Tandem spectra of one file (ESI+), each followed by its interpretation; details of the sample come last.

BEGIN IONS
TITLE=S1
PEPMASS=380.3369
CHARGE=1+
89.0603 100
85.1018 37 C6H13+
133.0861 32
363.3105 28 C20H43O5+ loss of NH3
195.1228 26 C8H19O5+
177.1123 7
107.0707 6 C4H11O3+
151.0967 4 C6H15O4+
257.2477 4
83.0862 4
END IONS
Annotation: Likely 3,6,9,12-Tetraoxatetracosan-1-ol, CCCCCCCCCCCCOCCOCCOCCOCCO or a close isomer (C20H42O5, [M+NH4]+). Confidence 0.90. Retention time: 10.9 min.
Chance of each structure for C20H42O5 [M+NH4]+: 3,6,9,12-Tetraoxatetracosan-1-ol, CCCCCCCCCCCCOCCOCCOCCOCCO: 0.32; CCCCCCCCCCOCCOCCOCC(C)OCC(C)O (in silico): 0.07; other: 0.61

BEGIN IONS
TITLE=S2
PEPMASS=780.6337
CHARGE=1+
252.1442 100 C10H22NO6+
780.6382 85 C46H86NO8+ (precursor)
516.3895 50 C28H54NO7+
498.3785 35 C28H52NO6+
118.0866 34 C5H12NO2+
236.1494 15 C10H22NO5+
454.3881 10
184.0735 9
100.0762 6 C5H10NO+
216.1229 5 C10H18NO4+
END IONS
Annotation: Best ion formula, uncertain: C46H86NO8+. Confidence 0.62. Retention time: 10.9 min.

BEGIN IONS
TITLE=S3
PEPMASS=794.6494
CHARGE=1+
252.1442 100 C10H22NO6+
794.6513 67 C47H88NO8+ (precursor)
118.0866 32 C5H12NO2+
530.4054 31 C29H56NO7+
512.3950 21 C29H54NO6+
184.0734 15 C9H12O4+•
498.3791 14 C28H52NO6+
516.3892 14 C28H54NO7+
100.0761 7 C5H10NO+
468.4045 6 C28H54NO4+
END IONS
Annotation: Best ion formula, uncertain: C47H88NO8+. Confidence 0.56. Retention time: 10.9 min.

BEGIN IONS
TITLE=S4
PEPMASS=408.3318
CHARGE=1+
87.0447 100 C4H7O2+
85.1018 34 C6H13+
101.0602 25 C5H9O2+
89.0603 17
103.0758 4
243.2319 3
87.0810 3
83.0862 3
141.1639 2
99.1173 2
END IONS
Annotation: Ion C21H46NO6+, likely [M+NH4]+ of C21H42O6; structure open. Confidence 0.87. Retention time: 10.9 min.

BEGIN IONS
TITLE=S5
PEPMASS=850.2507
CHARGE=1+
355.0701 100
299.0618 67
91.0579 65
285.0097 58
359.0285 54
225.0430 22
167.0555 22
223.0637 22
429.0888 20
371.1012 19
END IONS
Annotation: Reads as siloxane background ion. Confidence 0.95. Retention time: 10.9 min.

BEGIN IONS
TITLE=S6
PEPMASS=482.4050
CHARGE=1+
89.0603 100
85.1018 82 C6H13+
133.0861 24
273.2426 13
117.0914 11 C6H13O2+
131.1069 10 C7H15O2+
87.0447 10 C4H7O2+
229.2163 10 C14H29O2+
103.0758 9 C5H11O2+
99.1174 9 C7H15+
END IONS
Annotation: [M+NH4]+ of C25H52O7; a weak lead is CCCCCCCCCCCCCOCCOCCOCCOCCOCCOCCO or something close to it. Confidence 0.51. Retention time: 11.0 min.

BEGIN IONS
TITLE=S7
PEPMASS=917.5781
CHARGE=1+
503.2447 100
579.2608 72 C34H35N4O5+
639.2816 67 C36H39N4O7+
565.2449 62 C33H33N4O5+
607.2557 35 C35H35N4O6+
465.2289 34
552.2736 32
521.2556 29
885.5529 28 C55H73N4O6+ loss of CH4O
547.2344 26 C33H31N4O4+
END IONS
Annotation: Best ion formula, uncertain: C56H77N4O7+. Confidence 0.54. Retention time: 11.0 min.
Chance of each structure for C56H76N4O7 [M+H]+: C=Cc1c(C)c2cc3nc(c4c5nc(cc6[nH]c(cc1[nH]2)c(C)c6CC)C(C)=C5C(=O)OC4(OC)C(=O)OC)C(CCC(=O)OCC=C(C)CCCC(C)CCCC(C)CCCC(C)C)C3C: 0.27; C=Cc1c2[nH]c(c1C)C=C1N=C(C(=C(O)C(=O)OC)C3=NC(=CC4=NC(=C2)C(C)=C4CC)C(C)=C3C(=O)OC)C(CCC(=O)OCC=C(C)CCCC(C)CCCC(C)CCCC(C)C)C1C: 0.04; other: 0.69

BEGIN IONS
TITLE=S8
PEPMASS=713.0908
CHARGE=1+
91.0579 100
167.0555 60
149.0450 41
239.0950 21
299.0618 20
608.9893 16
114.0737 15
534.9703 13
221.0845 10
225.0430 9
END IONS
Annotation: Reads as siloxane background ion. Confidence 0.95. Retention time: 11.0 min.

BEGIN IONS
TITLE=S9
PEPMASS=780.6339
252.1442 100 C10H22NO6+
780.6379 88 C46H86NO8+ (precursor)
516.3892 53 C28H54NO7+
498.3787 37 C28H52NO6+
118.0866 33 C5H12NO2+
91.0580 26
418.9953 24
236.1493 16 C10H22NO5+
167.0555 15 C5H11O6+
299.0619 12
END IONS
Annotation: Best ion formula, uncertain: C46H86NO8+. Confidence 0.62. Retention time: 11.0 min.

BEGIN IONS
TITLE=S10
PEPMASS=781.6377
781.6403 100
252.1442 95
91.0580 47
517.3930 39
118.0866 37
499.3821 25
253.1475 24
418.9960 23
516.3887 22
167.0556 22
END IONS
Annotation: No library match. Formula: undetermined. By mass alone: 118.0866 C5H12NO2+. Retention time: 11.0 min.

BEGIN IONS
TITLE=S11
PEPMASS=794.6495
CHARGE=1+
252.1442 100 C10H22NO6+
794.6516 71 C47H88NO8+ (precursor)
530.4053 35 C29H56NO7+
118.0866 33 C5H12NO2+
512.3948 20 C29H54NO6+
516.3898 15 C28H54NO7+
498.3789 12 C28H52NO6+
184.0734 9
100.0762 7 C5H10NO+
468.4054 5 C28H54NO4+
END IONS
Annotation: Best ion formula, uncertain: C47H88NO8+. Confidence 0.56. Retention time: 11.0 min.

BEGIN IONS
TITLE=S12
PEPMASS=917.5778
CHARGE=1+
503.2445 100
579.2606 73 C34H35N4O5+
639.2816 67 C36H39N4O7+
565.2446 64 C33H33N4O5+
607.2555 39 C35H35N4O6+
552.2733 35 C30H38N3O7+
465.2288 34
521.2553 32
885.5524 31 C55H73N4O6+ loss of CH4O
547.2346 27 C33H31N4O4+
END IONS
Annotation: Best ion formula, uncertain: C56H77N4O7+. Confidence 0.54. Retention time: 11.1 min.
Chance of each structure for C56H76N4O7 [M+H]+: C=Cc1c(C)c2cc3nc(c4c5nc(cc6[nH]c(cc1[nH]2)c(C)c6CC)C(C)=C5C(=O)OC4(OC)C(=O)OC)C(CCC(=O)OCC=C(C)CCCC(C)CCCC(C)CCCC(C)C)C3C: 0.27; C=Cc1c2[nH]c(c1C)C=C1N=C(C(=C(O)C(=O)OC)C3=NC(=CC4=NC(=C2)C(C)=C4CC)C(C)=C3C(=O)OC)C(CCC(=O)OCC=C(C)CCCC(C)CCCC(C)CCCC(C)C)C1C: 0.04; other: 0.69

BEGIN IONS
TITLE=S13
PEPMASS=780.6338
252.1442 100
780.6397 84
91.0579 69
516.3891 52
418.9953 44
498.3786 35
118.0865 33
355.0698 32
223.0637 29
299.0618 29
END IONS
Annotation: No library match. Formula: undetermined. By mass alone: 118.0865 C5H12NO2+. Retention time: 11.1 min.

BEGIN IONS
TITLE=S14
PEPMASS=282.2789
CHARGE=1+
282.2790 100 C18H36NO+ (precursor)
97.1016 58 C7H13+
83.0861 55 C6H11+
247.2419 48 C18H31+ loss of H2O + NH3
95.0860 40 C7H11+
265.2525 37 C18H33O+ loss of NH3
135.1169 36 C10H15+
81.0705 35 C6H9+
121.1014 30 C9H13+
111.1171 27 C8H15+
END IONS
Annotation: Tentatively the lipid FA 18:1 amide (C18H35NO, [M+H]+). Confidence 0.52. Retention time: 11.1 min.

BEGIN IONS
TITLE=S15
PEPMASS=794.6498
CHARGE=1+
252.1443 100 C10H22NO6+
794.6522 67 C47H88NO8+ (precursor)
118.0866 34 C5H12NO2+
530.4050 33 C29H56NO7+
512.3947 19 C29H54NO6+
516.3900 13 C28H54NO7+
498.3789 12 C28H52NO6+
236.1494 7 C10H22NO5+
100.0762 7 C5H10NO+
468.4043 5 C28H54NO4+
END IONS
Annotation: Best ion formula, uncertain: C47H88NO8+. Confidence 0.56. Retention time: 11.1 min.

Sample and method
Source given for the study: environmental samples
Acquired on: Q Exactive
Preparation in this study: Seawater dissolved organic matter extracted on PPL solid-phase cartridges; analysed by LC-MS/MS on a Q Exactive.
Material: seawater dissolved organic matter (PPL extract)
Extract: PPL solid phase extraction
Setting: coastal survey (SMART)
Data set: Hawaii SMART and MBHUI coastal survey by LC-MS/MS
Keywords: DOM, Hawaii, Non-targeted LC-MS/MS
Accession: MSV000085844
